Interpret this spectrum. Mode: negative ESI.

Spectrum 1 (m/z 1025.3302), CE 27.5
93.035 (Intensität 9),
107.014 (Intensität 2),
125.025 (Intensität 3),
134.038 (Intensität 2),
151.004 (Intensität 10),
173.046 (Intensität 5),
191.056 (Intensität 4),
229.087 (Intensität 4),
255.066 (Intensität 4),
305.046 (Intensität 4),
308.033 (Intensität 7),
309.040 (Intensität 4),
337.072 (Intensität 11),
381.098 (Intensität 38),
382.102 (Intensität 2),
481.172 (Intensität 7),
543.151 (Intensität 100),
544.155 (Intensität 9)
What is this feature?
By mass alone: 173.046 C7H9O5-, 93.035 C6H5O-.

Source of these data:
Species named by the depositors: Juncus setchuensis
MS platform: Q Exactive
Dataset: Reference metabolome of Juncus setchuensis, several tissues, redundant spectra removed
